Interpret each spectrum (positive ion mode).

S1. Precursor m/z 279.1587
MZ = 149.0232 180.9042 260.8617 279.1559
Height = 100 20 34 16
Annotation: Likely formula C16H22O4 ([M+H]+, ion C16H23O4+). Likely class: Benzene and substituted derivatives. Confidence 0.87. tR 1.9 min.
Peaks: 279.1559: C16H23O4+ (precursor); 149.0232: C8H5O3+
Candidates for C16H22O4 [M+H]+, with the chance of each: Dibutyl phthalate, CCCCOC(=O)c1ccccc1C(=O)OCCCC (30%); MEHP, CCCCC(CC)COC(=O)c1ccccc1C(=O)O (11%); Diisobutyl phthalate, CC(C)COC(=O)c1ccccc1C(=O)OCC(C)C (10%); Octyl hydrogen phthalate, CCCCCCCCOC(=O)c1ccccc1C(=O)O (6%); not listed (43%)

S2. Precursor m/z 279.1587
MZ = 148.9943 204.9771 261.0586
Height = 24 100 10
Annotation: Best ion formula, uncertain: C16H23O4+. This scan alone may not settle the call. Some main peaks are unassigned, so the spectrum may be mixed. tR 1.9 min.

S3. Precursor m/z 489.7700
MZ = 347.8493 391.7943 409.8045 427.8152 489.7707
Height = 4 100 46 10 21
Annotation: Likely inorganic or metal-containing ion. Confidence 0.80. tR 1.9 min.

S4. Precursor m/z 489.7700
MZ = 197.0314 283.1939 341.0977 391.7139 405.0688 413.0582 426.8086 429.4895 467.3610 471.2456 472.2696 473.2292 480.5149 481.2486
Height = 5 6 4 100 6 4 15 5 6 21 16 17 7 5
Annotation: Likely inorganic or metal-containing ion. This scan alone may not settle the call. Confidence 0.78. tR 1.9 min.

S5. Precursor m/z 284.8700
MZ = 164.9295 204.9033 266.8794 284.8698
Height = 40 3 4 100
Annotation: Likely inorganic or metal-containing ion. Confidence 0.80. tR 1.9 min.

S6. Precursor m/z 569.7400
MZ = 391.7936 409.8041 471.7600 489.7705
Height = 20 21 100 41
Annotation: Likely inorganic or metal-containing ion. Confidence 0.80. tR 2.0 min.

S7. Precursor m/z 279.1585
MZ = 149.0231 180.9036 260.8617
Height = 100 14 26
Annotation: Likely formula C16H22O4 ([M+H]+, ion C16H23O4+). Likely class: Benzene and substituted derivatives. Confidence 0.87. tR 2.0 min.
Peaks: 149.0231: C8H5O3+
Candidates for C16H22O4 [M+H]+, with the chance of each: Dibutyl phthalate, CCCCOC(=O)c1ccccc1C(=O)OCCCC (30%); MEHP, CCCCC(CC)COC(=O)c1ccccc1C(=O)O (11%); Diisobutyl phthalate, CC(C)COC(=O)c1ccccc1C(=O)OCC(C)C (10%); Octyl hydrogen phthalate, CCCCCCCCOC(=O)c1ccccc1C(=O)O (6%); not listed (43%)

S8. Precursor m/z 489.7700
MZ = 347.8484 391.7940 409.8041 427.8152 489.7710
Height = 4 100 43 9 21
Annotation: Likely inorganic or metal-containing ion. Confidence 0.80. tR 2.1 min.

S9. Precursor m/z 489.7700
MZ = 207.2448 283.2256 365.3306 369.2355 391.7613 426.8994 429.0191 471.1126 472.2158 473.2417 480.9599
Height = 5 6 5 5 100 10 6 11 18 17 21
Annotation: Likely inorganic or metal-containing ion. This scan alone may not settle the call. Confidence 0.78. tR 2.1 min.

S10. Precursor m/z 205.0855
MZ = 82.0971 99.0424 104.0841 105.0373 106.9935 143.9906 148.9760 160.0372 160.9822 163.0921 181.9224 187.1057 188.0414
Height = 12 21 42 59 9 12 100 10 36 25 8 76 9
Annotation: Best ion formula, uncertain: C12H13O3+. This scan alone may not settle the call. Some main peaks are unassigned, so the spectrum may be mixed. tR 2.1 min.

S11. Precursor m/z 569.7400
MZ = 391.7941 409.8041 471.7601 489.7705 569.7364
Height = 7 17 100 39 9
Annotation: Likely inorganic or metal-containing ion. Confidence 0.80. tR 2.2 min.

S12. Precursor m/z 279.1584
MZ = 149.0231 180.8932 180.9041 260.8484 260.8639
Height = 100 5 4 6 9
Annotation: Likely formula C16H22O4 ([M+H]+, ion C16H23O4+). Confidence 0.86. tR 2.2 min.
Peaks: 149.0231: C8H5O3+
Candidates for C16H22O4 [M+H]+, with the chance of each: Dibutyl phthalate, CCCCOC(=O)c1ccccc1C(=O)OCCCC (30%); MEHP, CCCCC(CC)COC(=O)c1ccccc1C(=O)O (11%); Diisobutyl phthalate, CC(C)COC(=O)c1ccccc1C(=O)OCC(C)C (10%); Octyl hydrogen phthalate, CCCCCCCCOC(=O)c1ccccc1C(=O)O (6%); not listed (43%)

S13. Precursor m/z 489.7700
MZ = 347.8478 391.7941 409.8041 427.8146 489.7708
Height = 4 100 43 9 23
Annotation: Likely inorganic or metal-containing ion. Confidence 0.80. tR 2.3 min.

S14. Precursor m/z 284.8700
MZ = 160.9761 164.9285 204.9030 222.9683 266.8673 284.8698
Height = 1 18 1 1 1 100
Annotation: Likely inorganic or metal-containing ion. Confidence 0.80. tR 2.3 min.

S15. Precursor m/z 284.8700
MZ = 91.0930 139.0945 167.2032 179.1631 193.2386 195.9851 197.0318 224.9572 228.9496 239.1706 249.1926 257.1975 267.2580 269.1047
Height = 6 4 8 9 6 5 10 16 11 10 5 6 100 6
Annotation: Likely inorganic or metal-containing ion. This scan alone may not settle the call. Confidence 0.78. tR 2.3 min.

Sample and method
Acquired on: LTQ Velos ETD
Study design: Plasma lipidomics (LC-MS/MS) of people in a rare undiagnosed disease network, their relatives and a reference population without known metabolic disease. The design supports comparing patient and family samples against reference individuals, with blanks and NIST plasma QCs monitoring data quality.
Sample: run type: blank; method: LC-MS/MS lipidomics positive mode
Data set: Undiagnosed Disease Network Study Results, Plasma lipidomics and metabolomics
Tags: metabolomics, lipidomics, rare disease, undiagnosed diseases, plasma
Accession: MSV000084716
